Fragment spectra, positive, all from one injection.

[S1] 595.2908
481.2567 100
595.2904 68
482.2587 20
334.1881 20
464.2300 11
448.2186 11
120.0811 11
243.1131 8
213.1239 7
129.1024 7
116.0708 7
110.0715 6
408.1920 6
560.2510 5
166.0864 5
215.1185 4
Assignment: Fragments with one fitting formula: 116.0708 C5H10NO2+, 110.0715 C5H8N3+. Retention 211 s.

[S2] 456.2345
212.0920 100 C10H14NO4+
311.1606 31 C15H23N2O5+
229.1551 21 C11H21N2O3+
325.1763 17 C16H25N2O5+
184.0970 12 C9H14NO3+
228.1234 9 C11H18NO4+
213.0955 6
297.1449 5 C14H21N2O5+
Assignment: Best ion formula, uncertain: C21H34N3O8+. Another ion of the same compound would help confirm this. Retention 251 s.

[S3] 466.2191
210.0763 100 C10H12NO4+
323.1605 28 C16H23N2O5+
166.0865 27 C9H12NO2+
116.0708 23 C5H10NO2+
307.1292 12 C15H19N2O5+
211.0798 7
335.1244 6 C16H19N2O6+
226.1077 5 C11H16NO4+
120.0809 4
Assignment: Best ion formula, uncertain: C22H32N3O8+. Retention 226 s.

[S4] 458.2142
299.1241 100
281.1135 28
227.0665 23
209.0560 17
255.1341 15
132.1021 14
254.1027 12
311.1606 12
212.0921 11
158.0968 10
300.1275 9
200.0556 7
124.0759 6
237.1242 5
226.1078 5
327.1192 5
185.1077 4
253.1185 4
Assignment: Neutral losses: C8H13NO5 to 255.1341. Fragments with one fitting formula: 158.0968 C11H12N+, 132.1021 C6H14NO2+, 124.0759 C7H10NO+. Ranked ion formulas (unconfirmed): C20H32N3O9+ (score 0.26, explains 96%). Retention 201 s.

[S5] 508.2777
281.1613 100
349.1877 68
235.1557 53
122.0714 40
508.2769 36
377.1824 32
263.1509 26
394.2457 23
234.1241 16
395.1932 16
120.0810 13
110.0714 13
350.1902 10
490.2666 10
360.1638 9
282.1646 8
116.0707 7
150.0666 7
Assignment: Fragments with one fitting formula: 122.0714 C6H8N3+, 116.0707 C5H10NO2+, 110.0714 C5H8N3+. Ranked ion formulas (unconfirmed): C24H38N5O7+ (score 0.11, explains 93%). Retention 202 s.

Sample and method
Source: Streptomyces sp. BK674
MS platform: Q Exactive
Run details: method: C18 reverse phase, positive mode, Q Exactive; medium: R2A; strain: Streptomyces sp. BK674; extract: methanol-water (1:1); material: culture supernatant
Title: Populus trees 153 microbial isolates
MassIVE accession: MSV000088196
